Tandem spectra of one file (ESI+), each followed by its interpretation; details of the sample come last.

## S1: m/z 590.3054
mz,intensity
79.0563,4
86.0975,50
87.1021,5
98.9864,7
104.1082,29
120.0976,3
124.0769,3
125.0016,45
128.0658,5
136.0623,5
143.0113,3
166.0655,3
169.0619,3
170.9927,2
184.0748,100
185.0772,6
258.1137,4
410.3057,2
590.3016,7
Peaks explained: 184.0748 C5H15NO4P+, 136.0623 C4H10NO4+, 125.0016 C2H6O4P+, 104.1082 C5H14NO+, 98.9864 H4O4P+, 86.0975 C5H12N+. Tentative composition C28H49NO10P+. Retention time: 163 s.

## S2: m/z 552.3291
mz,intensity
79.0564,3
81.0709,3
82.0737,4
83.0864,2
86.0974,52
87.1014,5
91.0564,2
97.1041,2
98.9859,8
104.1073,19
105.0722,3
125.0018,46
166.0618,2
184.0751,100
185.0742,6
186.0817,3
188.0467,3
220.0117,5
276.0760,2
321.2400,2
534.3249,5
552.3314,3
Fragments: 184.0751 C5H15NO4P+, 125.0018 C2H6O4P+, 104.1073 C5H14NO+, 86.0974 C5H12N+. Tentatively the lipid PC 18:1;O (C26H50NO9P, [M+H]+). Retention time: 160 s.

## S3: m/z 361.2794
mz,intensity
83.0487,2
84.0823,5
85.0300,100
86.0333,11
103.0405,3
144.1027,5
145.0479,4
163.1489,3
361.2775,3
Small ions: 85.0300 C4H5O2+, 84.0823 C5H10N+. Tentative formulas, best first: C17H37N4O4+ (score 0.08, explains 71%). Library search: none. Retention time: 167 s.

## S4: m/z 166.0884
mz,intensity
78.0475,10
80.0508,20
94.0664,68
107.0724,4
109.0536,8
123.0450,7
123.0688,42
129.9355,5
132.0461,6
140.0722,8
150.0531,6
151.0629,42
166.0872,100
Small ions: 94.0664 C6H8N+, 80.0508 C5H6N+. No formula scored well. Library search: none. Retention time: 161 s.

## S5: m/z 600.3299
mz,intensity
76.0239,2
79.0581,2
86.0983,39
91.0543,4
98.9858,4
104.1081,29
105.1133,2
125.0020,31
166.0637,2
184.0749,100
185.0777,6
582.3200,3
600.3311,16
Peaks explained: 184.0749 C5H15NO4P+, 125.0020 C2H6O4P+, 86.0983 C5H12N+. Likely formula C30H50NO9P ([M+H]+, ion C30H51NO9P+). Retention time: 170 s.

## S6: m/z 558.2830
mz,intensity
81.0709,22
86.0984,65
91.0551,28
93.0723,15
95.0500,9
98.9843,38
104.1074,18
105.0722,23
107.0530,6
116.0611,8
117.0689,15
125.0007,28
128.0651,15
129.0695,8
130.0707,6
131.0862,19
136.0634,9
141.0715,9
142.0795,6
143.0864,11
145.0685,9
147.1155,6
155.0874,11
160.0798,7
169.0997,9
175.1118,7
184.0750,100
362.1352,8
Small ions: 155.0874 C12H11+, 104.1074 C5H14NO+, 93.0723 C7H9+, 86.0984 C5H12N+, 81.0709 C6H9+. Tentative formulas, best first: C27H45NO9P+ (score 0.34, explains 92%). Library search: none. Retention time: 170 s.

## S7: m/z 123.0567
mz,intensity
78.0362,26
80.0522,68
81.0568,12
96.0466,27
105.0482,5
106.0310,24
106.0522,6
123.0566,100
Losses from the precursor: NH3 to 106.0310, HCN to 96.0466, HNCO to 80.0522, CH3NO to 78.0362. [M+H]+ of C6H6N2O, probably Nicotinamide, NC(=O)c1cccnc1. Retention time: 166 s.

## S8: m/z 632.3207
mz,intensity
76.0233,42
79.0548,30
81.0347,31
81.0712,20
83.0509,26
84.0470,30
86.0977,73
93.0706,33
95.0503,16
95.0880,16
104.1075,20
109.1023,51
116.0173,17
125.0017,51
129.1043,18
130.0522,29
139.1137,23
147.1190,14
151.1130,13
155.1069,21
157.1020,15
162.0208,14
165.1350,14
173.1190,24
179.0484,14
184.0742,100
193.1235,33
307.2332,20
Small ions: 147.1190 C11H15+, 104.1075 C5H14NO+, 95.0880 C7H11+, 86.0977 C5H12N+, 81.0712 C6H9+. No formula scored well. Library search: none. Retention time: 170 s.

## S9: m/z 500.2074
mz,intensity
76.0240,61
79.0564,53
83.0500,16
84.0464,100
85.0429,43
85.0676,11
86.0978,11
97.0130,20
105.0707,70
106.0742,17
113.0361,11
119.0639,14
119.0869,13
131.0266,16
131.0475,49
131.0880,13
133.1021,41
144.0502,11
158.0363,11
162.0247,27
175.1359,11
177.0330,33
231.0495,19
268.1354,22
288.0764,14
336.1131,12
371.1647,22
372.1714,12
Losses from the precursor: C5H7NO3 to 371.1647. Small ions: 119.0869 C9H11+, 86.0978 C5H12N+, 84.0464 C4H6NO+, 79.0564 C6H7+. No formula scored well. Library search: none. Retention time: 153 s.

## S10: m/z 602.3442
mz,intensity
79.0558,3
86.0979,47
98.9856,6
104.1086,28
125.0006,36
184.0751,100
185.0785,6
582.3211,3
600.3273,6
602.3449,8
Fragments: 184.0751 C5H15NO4P+, 125.0006 C2H6O4P+, 104.1086 C5H14NO+, 86.0979 C5H12N+. Probably PC 22:4;O, C30H52NO9P, as [M+H]+. Retention time: 174 s.

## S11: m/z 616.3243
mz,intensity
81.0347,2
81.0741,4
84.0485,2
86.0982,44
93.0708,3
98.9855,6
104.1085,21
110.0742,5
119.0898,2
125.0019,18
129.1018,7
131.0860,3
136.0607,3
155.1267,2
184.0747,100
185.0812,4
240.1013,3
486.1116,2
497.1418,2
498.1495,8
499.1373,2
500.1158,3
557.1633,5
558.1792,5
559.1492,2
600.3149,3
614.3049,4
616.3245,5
Main product ions: 184.0747 C5H15NO4P+, 104.1085 C5H14NO+, 86.0982 C5H12N+. Likely formula C30H50NO10P ([M+H]+, ion C30H51NO10P+). Retention time: 172 s.
Possible structures for C30H50NO10P [M+H]+ (probability): CCCCCC(O)C=CC1C(=O)C=CC1CC=CCCCC(=O)OC(COC(C)=O)COP(=O)([O-])OCC[N+](C)(C)C 0.06; CCCCCC(O)C=CC1C(=O)C=CC1CC=CCCCC(=O)OCC(COP(=O)([O-])OCC[N+](C)(C)C)OC(C)=O 0.06; not listed 0.88

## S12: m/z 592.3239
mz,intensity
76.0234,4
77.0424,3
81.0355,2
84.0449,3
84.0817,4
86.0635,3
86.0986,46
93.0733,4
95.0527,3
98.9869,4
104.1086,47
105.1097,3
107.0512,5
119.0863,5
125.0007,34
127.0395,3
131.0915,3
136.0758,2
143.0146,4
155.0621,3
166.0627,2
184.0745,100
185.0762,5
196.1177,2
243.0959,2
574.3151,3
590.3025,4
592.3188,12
Main product ions: 184.0745 C5H15NO4P+, 125.0007 C2H6O4P+, 104.1086 C5H14NO+, 86.0986 C5H12N+. Tentatively 2-(prostaglandin H2)-glycero-3-phosphocholine, CCCCCC(O)C=CC1C2CC(OO2)C1CC=CCCCC(=O)OC(CO)COP(=O)([O-])OCC[N+](C)(C)C or a related isomer (C28H50NO10P, [M+H]+). Retention time: 167 s.
Possible structures for C28H50NO10P [M+H]+ (probability): 2-(prostaglandin H2)-glycero-3-phosphocholine, CCCCCC(O)C=CC1C2CC(OO2)C1CC=CCCCC(=O)OC(CO)COP(=O)([O-])OCC[N+](C)(C)C 0.16; 2-(prostaglandin E2)-glycero-3-phosphocholine, CCCCCC(O)C=CC1C(O)CC(=O)C1CC=CCCCC(=O)OC(CO)COP(=O)([O-])OCC[N+](C)(C)C 0.12; not listed 0.72

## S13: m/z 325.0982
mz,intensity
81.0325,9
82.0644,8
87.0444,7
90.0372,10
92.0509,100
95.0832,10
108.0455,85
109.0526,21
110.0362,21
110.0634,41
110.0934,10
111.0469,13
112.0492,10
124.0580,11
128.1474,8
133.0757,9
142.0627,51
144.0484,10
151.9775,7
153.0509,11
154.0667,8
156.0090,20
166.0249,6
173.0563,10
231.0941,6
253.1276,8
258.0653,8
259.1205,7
Likely formula C13H16N4O4S ([M+H]+, ion C13H17N4O4S+). This scan alone may not settle the call. Retention time: 161 s.

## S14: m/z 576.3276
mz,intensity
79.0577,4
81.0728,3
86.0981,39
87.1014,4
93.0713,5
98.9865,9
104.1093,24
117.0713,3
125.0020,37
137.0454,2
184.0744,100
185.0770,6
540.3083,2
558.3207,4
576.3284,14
Peaks explained: 184.0744 C5H15NO4P+, 86.0981 C5H12N+. Likely formula C28H50NO9P ([M+H]+, ion C28H51NO9P+). Retention time: 168 s.

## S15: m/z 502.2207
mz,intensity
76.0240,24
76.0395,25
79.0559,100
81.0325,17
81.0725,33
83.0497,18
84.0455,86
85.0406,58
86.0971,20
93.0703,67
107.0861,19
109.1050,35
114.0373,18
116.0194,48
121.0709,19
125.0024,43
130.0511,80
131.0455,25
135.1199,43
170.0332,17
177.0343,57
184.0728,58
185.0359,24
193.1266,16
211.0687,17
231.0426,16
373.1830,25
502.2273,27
Losses from the precursor: C5H7NO3 to 373.1830. Small ions: 86.0971 C5H12N+, 85.0406 C3H5N2O+, 84.0455 C4H6NO+, 79.0559 C6H7+, 76.0395 C2H6NO2+. No formula scored well. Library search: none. Retention time: 157 s.

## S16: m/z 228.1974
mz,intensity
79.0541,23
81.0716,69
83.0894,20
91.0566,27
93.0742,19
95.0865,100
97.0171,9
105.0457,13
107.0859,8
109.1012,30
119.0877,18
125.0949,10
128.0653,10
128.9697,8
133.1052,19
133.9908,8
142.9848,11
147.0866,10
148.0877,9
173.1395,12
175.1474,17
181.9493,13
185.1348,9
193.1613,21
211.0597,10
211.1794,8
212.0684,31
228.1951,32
Losses from the precursor: H2O + NH3 to 193.1613. Fragment formulas: 193.1613 C13H21O+, 109.1012 C8H13+, 95.0865 C7H11+, 91.0566 C7H7+, 81.0716 C6H9+, 79.0541 C6H7+. Tentative composition C13H26NO2+. Retention time: 172 s.

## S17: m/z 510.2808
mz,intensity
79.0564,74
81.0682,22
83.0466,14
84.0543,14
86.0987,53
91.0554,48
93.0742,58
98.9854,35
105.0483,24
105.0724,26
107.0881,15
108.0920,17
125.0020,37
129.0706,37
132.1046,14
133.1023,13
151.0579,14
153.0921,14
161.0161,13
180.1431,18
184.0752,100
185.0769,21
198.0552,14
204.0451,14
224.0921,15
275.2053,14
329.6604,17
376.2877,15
Small ions: 132.1046 C6H14NO2+, 107.0881 C8H11+, 91.0554 C7H7+, 86.0987 C5H12N+, 79.0564 C6H7+. No formula scored well. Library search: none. Retention time: 165 s.

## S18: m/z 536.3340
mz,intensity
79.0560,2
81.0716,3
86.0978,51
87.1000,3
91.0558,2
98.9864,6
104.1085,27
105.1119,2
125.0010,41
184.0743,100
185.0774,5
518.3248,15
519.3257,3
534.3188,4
Losses from the precursor: H2O to 518.3248. Fragments: 184.0743 C5H15NO4P+, 125.0010 C2H6O4P+, 86.0978 C5H12N+. Likely formula C26H50NO8P ([M+H]+, ion C26H51NO8P+). Class: Glycerophospholipids. Retention time: 175 s.

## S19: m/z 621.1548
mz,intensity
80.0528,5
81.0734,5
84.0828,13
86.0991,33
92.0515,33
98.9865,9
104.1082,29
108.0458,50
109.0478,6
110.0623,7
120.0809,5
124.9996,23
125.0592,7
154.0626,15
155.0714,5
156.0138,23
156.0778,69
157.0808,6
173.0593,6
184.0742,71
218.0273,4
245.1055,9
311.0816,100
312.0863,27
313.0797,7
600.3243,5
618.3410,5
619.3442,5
The ion at 311.0816 would be the monomer if this is a proton-bound dimer. Small ions: 104.1082 C5H14NO+, 84.0828 C5H10N+. No formula scored well. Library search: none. Retention time: 156 s.

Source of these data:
Organism or sample type: Mus musculus
MS platform: maXis
Health: uninfected control
Material: heart tissue
Study: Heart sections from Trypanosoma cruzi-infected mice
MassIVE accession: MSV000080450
